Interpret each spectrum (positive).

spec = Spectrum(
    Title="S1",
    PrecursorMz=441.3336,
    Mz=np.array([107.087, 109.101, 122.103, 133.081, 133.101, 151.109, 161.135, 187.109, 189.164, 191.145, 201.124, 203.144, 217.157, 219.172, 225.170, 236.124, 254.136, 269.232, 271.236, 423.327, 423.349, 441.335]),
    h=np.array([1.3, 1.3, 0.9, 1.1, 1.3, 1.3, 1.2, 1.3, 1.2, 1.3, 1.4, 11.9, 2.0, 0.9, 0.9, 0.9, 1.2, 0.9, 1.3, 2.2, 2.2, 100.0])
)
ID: Tentative composition C29H45O3+. This scan alone may not settle the call. Observed at 6.4 min.

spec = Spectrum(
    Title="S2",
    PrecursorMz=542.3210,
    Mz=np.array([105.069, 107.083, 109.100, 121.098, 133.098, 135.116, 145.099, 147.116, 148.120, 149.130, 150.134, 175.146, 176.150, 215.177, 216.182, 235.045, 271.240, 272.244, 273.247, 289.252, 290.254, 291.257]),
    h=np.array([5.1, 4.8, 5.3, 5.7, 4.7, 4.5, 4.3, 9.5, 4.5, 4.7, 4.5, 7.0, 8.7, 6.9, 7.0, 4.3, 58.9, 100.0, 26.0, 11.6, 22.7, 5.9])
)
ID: Low-mass fragments fit 147.116 C11H15+, 109.100 C8H13+, 105.069 C8H9+. Observed at 6.4 min.

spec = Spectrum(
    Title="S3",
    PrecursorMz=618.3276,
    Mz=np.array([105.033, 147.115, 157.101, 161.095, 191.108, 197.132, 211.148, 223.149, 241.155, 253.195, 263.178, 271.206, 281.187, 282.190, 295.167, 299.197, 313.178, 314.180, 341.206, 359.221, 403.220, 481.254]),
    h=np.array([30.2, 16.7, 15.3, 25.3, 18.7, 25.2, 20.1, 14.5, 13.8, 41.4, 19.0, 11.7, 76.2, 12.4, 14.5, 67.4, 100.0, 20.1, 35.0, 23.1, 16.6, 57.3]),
    annotation=["C7H5O+", "", "C12H13+", "C11H13O+", "", "C15H17+", "C16H19+", "", "", "C19H25+", "C20H23+", "C19H27O+", "C20H25O+", "", "C20H23O2+", "C20H27O2+", "C20H25O3+", "", "", "C22H31O4+", "C19H33NO8+•", "C29H37O6+ loss of C4H11NO4"]
)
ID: C33H48NO10+; most likely C33H44O10 as [M+NH4]+. No structure assigned. Observed at 6.4 min.

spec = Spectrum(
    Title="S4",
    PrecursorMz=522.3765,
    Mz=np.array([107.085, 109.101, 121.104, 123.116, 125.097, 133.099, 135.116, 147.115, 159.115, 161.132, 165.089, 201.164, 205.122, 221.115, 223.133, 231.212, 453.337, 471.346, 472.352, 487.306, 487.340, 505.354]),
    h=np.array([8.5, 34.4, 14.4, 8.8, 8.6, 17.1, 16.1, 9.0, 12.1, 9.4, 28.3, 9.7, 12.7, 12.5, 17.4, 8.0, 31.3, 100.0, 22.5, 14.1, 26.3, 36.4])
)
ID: C30H52NO6+; most likely C30H48O6 as [M+NH4]+. No structure assigned. Observed at 6.5 min.

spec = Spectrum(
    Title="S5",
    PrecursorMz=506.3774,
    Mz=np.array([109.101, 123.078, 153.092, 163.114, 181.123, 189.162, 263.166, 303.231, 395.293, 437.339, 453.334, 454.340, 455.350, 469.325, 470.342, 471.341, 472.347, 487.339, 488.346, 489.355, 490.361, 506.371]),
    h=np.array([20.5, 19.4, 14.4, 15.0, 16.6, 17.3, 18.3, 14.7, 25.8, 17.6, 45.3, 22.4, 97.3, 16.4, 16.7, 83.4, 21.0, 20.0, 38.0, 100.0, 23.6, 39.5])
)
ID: C30H52NO5+; most likely C30H48O5 as [M+NH4]+. No structure assigned. Observed at 6.5 min.

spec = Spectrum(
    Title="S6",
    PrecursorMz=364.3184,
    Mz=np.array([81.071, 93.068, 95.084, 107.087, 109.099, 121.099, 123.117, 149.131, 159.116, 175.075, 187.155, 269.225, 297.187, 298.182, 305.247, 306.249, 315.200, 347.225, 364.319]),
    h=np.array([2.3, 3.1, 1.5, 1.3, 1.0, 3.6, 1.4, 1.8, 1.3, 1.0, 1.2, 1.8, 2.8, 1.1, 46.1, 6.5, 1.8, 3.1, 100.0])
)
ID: Tentative formulas, best first: C23H42NO2+ 0.46. Observed at 6.5 min.

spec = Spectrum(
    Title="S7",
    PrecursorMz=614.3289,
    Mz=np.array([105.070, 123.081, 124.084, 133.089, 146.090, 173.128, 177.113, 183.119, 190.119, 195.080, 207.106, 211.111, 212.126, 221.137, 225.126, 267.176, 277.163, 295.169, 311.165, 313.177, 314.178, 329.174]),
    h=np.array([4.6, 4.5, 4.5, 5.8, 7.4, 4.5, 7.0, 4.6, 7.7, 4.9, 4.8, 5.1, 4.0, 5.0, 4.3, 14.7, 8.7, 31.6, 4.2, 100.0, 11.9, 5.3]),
    annotation=["C8H9+", "", "", "", "", "", "", "", "", "C14H11O+", "", "C15H15O+", "C11H18NO3+", "", "C16H17O+", "", "C13H25O6+", "C20H23O2+", "", "C20H25O3+", "", "C20H25O4+"]
)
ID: C34H48NO9+; most likely C34H44O9 as [M+NH4]+. No structure assigned. Observed at 6.5 min.

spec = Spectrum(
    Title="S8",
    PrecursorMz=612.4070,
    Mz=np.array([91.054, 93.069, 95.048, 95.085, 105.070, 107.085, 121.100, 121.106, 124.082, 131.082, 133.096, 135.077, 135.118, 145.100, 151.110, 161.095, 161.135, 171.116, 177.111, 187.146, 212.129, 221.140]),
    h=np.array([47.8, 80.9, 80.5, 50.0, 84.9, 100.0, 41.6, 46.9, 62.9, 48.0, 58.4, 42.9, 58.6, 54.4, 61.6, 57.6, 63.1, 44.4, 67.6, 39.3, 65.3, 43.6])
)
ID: Low-mass fragments fit 171.116 C13H15+, 145.100 C11H13+, 107.085 C8H11+, 95.085 C7H11+, 93.069 C7H9+, 91.054 C7H7+. Often a marker: 91.054 (benzyl or tropylium); isomers are possible. Observed at 6.5 min.

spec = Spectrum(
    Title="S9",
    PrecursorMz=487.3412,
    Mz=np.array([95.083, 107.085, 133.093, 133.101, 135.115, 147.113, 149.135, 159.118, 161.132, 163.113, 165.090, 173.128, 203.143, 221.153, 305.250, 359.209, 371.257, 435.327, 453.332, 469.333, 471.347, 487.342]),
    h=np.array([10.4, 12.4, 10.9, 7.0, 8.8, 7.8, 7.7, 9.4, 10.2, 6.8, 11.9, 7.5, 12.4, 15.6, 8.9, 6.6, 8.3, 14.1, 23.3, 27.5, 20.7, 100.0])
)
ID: Tentative composition C30H47O5+. Observed at 6.5 min.

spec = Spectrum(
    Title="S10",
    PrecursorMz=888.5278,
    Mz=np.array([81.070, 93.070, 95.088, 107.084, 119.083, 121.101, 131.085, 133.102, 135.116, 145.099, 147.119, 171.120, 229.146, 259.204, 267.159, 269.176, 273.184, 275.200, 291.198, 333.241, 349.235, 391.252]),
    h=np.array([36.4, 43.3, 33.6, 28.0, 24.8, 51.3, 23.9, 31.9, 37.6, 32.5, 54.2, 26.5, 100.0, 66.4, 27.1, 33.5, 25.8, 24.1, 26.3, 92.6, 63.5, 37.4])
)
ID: Low-mass fragments fit 135.116 C10H15+, 131.085 C10H11+, 107.084 C8H11+, 93.070 C7H9+, 81.070 C6H9+. Observed at 6.5 min.

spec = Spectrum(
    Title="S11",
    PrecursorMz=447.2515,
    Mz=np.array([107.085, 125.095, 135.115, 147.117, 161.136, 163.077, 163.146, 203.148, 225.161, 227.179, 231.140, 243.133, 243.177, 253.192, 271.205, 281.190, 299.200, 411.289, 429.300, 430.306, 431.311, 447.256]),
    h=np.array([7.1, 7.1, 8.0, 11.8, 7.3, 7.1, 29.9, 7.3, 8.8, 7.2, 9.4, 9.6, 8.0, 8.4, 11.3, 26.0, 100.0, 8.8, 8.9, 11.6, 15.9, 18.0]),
    annotation=["C8H11+", "C8H13O+", "", "C11H15+", "", "", "", "", "C17H21+", "C17H23+", "", "", "", "C19H25+ loss of C10H10O4", "C19H27O+ loss of C10H8O3", "", "C20H27O2+ loss of C9H8O2", "", "", "", "", "C29H35O4+ precursor"]
)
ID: Tentative composition C29H35O4+. Observed at 6.5 min.
Ranked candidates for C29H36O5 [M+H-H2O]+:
C=C1CC23CCC4C(C)(C(=O)O)C(OC(=O)C=Cc5ccccc5)CCC4(C)C2(O)CCC1C3, p=18%
C=C1C2CCC3C4(C)CCCC(C)(C(=O)O)C4CC(OC(=O)C=Cc4ccccc4)C3(C2)C1O, p=5%
something else, p=77%

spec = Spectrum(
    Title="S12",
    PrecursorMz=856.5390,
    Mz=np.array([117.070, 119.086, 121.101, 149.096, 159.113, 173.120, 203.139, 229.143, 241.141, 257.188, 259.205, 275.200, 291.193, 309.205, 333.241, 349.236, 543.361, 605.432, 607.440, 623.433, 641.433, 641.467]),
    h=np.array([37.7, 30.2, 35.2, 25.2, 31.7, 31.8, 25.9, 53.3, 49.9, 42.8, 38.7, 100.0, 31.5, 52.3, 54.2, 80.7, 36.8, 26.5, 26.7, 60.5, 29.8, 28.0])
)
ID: Low-mass fragments fit 149.096 C10H13O+, 119.086 C9H11+. Observed at 6.6 min.

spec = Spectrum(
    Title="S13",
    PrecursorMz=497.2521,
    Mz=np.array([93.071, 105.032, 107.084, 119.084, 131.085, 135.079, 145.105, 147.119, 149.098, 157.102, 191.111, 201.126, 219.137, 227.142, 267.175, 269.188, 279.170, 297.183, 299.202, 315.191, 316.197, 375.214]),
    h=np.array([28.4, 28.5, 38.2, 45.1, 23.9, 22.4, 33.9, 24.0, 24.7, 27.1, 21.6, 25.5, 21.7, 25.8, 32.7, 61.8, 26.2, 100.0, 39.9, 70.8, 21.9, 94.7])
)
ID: Tentative composition C29H37O7+. Observed at 6.6 min.

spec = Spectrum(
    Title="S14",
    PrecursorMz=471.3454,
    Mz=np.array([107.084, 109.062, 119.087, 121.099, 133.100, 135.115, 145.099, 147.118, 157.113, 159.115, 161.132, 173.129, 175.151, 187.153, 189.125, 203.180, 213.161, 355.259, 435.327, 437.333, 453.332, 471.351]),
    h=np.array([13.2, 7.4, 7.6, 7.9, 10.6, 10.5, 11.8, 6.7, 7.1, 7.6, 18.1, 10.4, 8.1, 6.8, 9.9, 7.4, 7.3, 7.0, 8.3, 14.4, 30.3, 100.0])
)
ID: Losses from the precursor: H2O to 453.332. Low-mass fragments fit 159.115 C12H15+. Observed at 6.6 min.

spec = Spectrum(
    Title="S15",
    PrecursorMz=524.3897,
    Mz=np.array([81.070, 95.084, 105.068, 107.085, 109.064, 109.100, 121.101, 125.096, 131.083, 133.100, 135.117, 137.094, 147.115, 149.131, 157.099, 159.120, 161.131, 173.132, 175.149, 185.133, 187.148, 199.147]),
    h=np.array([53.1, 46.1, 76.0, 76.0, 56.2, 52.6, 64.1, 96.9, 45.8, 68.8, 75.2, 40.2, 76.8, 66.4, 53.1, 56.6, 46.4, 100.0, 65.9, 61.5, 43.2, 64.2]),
    annotation=["C6H9+", "C7H11+", "C8H9+", "C8H11+", "C7H9O+", "C8H13+", "", "C8H13O+", "", "", "C10H15+", "C9H13O+", "", "", "C12H13+", "", "", "C13H17+", "", "", "C14H19+", "C15H19+"]
)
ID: C30H54NO6+; most likely C30H50O6 as [M+NH4]+. No structure assigned. Observed at 6.7 min.

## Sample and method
Organism: Euphorbia lathyris
Instrument: Maxis II q-TOF
Preparation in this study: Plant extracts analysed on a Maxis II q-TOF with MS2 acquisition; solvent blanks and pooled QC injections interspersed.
Study: Various plant parts
